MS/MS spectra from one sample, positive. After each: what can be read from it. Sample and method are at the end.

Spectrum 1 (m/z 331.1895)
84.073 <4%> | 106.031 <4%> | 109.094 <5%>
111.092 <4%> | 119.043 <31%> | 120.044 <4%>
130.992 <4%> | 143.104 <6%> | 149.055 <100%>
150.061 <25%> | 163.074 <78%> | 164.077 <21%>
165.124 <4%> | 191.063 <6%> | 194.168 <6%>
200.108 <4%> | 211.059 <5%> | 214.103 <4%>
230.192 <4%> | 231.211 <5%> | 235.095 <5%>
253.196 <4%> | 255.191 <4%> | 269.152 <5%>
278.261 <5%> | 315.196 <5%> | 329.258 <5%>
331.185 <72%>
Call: Composition C20H27O4+; not identified further. This scan alone may not settle the call. Some main peaks are unassigned, so the spectrum may be mixed. RT 261 s.

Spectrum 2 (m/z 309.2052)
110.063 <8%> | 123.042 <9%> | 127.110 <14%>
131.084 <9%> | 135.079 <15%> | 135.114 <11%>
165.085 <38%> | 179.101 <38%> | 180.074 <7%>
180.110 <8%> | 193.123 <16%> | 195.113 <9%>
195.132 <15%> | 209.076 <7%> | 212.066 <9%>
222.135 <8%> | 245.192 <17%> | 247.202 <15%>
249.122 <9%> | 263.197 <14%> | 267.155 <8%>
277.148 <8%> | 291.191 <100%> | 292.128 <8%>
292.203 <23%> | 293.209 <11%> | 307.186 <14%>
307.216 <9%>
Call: Losses from the precursor: H2O to 291.191, CH2O2 to 263.197. Tentative composition C18H29O4+. Confidence 0.75. RT 263 s.
Possible structures for C18H28O4 [M+H]+ (probability): 16% C=CCC1OC2OC3(C)CCC4C(C)CCC(C1C)C24OO3; 84% something else

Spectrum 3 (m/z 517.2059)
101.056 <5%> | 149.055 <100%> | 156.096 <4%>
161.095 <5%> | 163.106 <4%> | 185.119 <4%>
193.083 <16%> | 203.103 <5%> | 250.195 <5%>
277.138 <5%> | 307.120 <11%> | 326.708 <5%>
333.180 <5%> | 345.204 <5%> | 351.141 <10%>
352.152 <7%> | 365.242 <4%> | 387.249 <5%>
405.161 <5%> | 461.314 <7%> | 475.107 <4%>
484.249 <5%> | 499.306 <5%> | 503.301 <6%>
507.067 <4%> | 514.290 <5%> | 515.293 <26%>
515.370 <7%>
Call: Tentative composition C27H33O10+. This scan alone may not settle the call. Some main peaks are unassigned, so the spectrum may be mixed. RT 263 s.

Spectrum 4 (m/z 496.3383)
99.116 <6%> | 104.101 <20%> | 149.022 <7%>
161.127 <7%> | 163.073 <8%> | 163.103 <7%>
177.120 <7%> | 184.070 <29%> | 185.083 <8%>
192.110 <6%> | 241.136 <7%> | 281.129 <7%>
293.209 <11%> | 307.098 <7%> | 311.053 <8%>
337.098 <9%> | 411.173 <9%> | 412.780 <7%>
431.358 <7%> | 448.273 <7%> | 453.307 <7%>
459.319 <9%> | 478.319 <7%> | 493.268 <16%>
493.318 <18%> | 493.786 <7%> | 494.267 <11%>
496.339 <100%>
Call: Composition C24H51NO7P+; not identified further. This scan alone may not settle the call. RT 264 s.

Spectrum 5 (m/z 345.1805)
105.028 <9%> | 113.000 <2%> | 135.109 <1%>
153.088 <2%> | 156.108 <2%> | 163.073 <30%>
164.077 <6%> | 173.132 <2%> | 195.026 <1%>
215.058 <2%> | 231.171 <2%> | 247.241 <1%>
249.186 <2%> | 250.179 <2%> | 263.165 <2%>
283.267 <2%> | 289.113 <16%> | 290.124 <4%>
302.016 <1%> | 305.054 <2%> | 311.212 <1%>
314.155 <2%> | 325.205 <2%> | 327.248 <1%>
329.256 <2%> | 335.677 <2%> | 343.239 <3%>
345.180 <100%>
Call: Tentative composition C19H25N2O4+. This scan alone may not settle the call. RT 264 s.

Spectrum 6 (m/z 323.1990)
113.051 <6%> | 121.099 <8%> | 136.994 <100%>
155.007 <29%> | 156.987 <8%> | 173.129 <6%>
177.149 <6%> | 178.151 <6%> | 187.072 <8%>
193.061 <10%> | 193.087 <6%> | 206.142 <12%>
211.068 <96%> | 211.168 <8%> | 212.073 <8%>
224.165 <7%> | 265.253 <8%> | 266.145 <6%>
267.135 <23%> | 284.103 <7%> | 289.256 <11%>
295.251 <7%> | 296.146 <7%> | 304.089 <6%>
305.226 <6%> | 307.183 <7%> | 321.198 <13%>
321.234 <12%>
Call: Losses from the precursor: C4H8 to 267.135. Tentative composition C15H32O5P+. This scan alone may not settle the call. Some main peaks are unassigned, so the spectrum may be mixed. RT 264 s.

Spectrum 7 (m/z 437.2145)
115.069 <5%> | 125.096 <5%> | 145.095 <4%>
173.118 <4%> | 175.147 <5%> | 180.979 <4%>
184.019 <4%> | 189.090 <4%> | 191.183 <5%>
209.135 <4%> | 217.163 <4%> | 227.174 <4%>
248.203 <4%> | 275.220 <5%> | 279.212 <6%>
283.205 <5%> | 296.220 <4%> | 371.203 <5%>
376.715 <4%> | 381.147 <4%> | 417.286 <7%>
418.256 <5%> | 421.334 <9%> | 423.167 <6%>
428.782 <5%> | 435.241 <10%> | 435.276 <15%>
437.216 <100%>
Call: Losses from the precursor: C4H8 to 381.147. Low-mass fragments fit 145.095 C6H13N2O2+. RT 265 s.

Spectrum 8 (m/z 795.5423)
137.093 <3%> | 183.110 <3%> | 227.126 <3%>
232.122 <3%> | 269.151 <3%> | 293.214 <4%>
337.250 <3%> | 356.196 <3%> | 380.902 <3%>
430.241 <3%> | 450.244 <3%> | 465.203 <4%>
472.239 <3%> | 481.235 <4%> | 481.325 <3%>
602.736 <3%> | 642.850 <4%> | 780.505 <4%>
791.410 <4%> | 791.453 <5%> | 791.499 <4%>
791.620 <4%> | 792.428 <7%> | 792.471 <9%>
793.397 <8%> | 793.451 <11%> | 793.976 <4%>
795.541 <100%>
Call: Tentative composition C39H80NaO14+. Another ion of the same compound would help confirm this. RT 265 s.

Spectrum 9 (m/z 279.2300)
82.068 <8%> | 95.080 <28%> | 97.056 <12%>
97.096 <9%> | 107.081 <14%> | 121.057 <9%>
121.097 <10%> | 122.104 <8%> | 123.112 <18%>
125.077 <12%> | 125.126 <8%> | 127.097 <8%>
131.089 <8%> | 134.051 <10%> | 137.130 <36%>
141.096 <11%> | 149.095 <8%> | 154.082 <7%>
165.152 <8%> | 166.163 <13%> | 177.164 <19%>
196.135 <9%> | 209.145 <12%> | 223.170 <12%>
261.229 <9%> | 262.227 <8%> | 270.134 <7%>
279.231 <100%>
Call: Tentative composition C18H31O2+. Some main peaks are unassigned, so the spectrum may be mixed. RT 265 s.

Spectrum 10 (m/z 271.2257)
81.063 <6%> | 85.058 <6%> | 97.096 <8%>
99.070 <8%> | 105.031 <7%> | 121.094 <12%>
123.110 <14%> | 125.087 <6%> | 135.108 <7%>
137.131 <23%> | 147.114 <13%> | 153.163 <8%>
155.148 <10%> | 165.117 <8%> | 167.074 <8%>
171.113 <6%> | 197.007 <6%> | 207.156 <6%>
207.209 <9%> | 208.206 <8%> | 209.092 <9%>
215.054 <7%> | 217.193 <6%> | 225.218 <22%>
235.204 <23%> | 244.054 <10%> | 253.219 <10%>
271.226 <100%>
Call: Losses from the precursor: 2 H2O to 235.204, CH2O2 to 225.218, 3 H2O to 217.193, CH2O2 + H2O to 207.209. Tentative composition C16H31O3+. RT 266 s.

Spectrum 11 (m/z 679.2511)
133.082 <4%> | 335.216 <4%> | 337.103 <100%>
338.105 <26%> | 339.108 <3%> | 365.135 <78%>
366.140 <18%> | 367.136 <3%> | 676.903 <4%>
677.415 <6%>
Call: Tentative composition C38H40NaO10+. Another ion of the same compound would help confirm this. Confidence 0.54. RT 270 s.

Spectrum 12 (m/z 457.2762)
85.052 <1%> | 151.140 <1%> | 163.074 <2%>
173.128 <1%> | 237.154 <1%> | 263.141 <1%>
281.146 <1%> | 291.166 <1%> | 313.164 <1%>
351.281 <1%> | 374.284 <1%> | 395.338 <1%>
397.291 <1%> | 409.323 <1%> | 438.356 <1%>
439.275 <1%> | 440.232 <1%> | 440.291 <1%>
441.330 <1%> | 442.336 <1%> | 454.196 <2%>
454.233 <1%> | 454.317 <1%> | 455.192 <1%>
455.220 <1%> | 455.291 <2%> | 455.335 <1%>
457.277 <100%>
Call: Tentative composition C22H42NaO8+. Another ion of the same compound would help confirm this. RT 270 s.

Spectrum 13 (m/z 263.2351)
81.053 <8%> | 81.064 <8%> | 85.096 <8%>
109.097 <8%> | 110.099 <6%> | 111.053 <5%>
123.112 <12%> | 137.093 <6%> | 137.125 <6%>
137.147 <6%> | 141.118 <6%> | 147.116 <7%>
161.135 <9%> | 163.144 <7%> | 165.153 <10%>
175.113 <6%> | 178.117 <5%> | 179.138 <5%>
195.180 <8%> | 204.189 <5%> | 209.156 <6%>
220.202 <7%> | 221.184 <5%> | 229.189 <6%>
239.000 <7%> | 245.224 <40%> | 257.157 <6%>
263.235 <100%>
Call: Losses from the precursor: H2O to 245.224. Composition C18H31O+; not identified further. This scan alone may not settle the call. RT 271 s.

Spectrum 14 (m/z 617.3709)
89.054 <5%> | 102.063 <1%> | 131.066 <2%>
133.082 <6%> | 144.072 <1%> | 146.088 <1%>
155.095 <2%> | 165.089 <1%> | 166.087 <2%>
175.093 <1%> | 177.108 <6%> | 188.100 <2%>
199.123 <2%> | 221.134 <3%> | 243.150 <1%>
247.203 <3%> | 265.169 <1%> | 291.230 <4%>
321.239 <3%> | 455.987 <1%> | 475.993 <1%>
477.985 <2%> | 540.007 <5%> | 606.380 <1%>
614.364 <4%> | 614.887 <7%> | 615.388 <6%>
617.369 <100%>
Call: Tentative composition C28H57O14+. This scan alone may not settle the call. RT 279 s.

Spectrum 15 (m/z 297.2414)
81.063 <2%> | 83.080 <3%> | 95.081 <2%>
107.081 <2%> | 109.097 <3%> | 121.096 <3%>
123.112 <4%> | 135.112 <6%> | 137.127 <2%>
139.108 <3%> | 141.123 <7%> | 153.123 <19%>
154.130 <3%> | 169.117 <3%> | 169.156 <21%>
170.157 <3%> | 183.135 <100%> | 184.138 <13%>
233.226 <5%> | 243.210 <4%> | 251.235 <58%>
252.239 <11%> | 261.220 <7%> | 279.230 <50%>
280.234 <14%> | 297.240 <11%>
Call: Losses from the precursor: H2O to 279.230, CH2O2 to 251.235. C18H33O3+; most likely C18H32O3 as [M+H]+. No structure assigned. Confidence 0.85. RT 283 s.

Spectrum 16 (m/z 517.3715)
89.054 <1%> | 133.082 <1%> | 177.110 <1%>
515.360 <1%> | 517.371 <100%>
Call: Tentative composition C28H53O8+. RT 284 s.

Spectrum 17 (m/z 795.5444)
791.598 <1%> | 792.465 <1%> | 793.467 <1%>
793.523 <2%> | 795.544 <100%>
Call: Tentative composition C39H80NaO14+. Another ion of the same compound would help confirm this. RT 286 s.

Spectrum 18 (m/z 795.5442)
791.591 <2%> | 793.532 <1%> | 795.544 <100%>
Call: Tentative composition C39H80NaO14+. Another ion of the same compound would help confirm this. RT 287 s.

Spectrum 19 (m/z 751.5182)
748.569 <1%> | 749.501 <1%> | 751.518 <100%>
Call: Composition C37H76NaO13+; not identified further. Another ion of the same compound would help confirm this. RT 287 s.

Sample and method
Organism or sample type: Homo sapiens
MS platform: maXis
Study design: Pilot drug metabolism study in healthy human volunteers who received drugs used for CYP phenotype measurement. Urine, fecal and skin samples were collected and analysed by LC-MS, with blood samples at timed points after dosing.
Sample: material: skin; clinical group: healthy
Title: DrugMetabolism
Repository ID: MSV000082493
